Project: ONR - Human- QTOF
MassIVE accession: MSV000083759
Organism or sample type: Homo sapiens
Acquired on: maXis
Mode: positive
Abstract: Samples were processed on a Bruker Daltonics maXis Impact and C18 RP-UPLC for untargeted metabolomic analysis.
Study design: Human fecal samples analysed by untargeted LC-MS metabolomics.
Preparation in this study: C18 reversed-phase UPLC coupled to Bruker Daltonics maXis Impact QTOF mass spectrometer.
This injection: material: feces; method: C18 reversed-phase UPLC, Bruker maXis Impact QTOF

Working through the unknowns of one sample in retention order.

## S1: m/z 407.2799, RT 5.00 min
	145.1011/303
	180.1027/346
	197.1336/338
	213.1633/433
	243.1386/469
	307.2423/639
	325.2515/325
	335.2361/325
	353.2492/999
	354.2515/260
Likely 3-alpha-7-beta-12-keto, CC(CCC(=O)O)C1CCC2C3C(O)CC4CC(O)CCC4(C)C3CC(=O)C12C (C24H38O5, [M+H]+). Estimated probability 0.78.
Assigned peaks: 145.1011: C11H13+; 197.1336: C15H17+; 307.2423: C23H31+; 353.2492: C24H33O2+
Chance of each structure for C24H38O5 [M+H]+: 3-alpha-7-beta-12-keto, CC(CCC(=O)O)C1CCC2C3C(O)CC4CC(O)CCC4(C)C3CC(=O)C12C (78%); CC(CCC(=O)O)C1CC(=O)C2C3CCC4CC(O)CCC4(C)C3CC(O)C12C (3%); none of these (19%)

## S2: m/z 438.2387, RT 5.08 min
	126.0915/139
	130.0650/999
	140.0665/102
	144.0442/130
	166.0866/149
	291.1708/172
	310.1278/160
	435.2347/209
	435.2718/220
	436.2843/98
Composition C25H32N3O4+; not identified further. This scan alone may not settle the call. Estimated probability 0.90.
Assigned peaks: 126.0915: C7H12NO+; 130.0650: C9H8N+; 144.0442: C9H6NO+; 166.0866: C9H12NO2+; 291.1708: C16H23N2O3+

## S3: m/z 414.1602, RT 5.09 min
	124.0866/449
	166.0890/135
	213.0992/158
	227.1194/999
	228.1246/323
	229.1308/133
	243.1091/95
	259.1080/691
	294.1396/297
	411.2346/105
Unassigned.

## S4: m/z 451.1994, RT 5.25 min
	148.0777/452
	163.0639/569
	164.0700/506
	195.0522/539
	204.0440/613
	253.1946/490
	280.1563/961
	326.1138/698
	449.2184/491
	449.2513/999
Unknown.

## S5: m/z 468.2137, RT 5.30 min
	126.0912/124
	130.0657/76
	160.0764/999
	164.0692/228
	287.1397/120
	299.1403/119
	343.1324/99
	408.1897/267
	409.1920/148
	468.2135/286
Tentative composition C25H30N3O6+. Estimated probability 0.53.
Assigned peaks: 126.0912: C7H12NO+; 130.0657: C9H8N+; 160.0764: C10H10NO+; 287.1397: C16H19N2O3+; 299.1403: C17H19N2O3+; 468.2135: C25H30N3O6+ (precursor)

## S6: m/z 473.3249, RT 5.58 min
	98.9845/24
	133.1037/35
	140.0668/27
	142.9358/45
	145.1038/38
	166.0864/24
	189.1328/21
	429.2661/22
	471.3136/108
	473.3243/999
Not annotated.

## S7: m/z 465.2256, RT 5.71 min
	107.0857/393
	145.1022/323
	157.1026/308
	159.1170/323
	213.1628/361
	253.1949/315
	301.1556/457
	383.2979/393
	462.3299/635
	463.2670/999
Tentative composition C26H34NaO6+.

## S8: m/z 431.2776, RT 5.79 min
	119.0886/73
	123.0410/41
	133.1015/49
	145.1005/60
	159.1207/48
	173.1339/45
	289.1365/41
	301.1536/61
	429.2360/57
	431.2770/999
Tentative composition C24H40NaO5+.
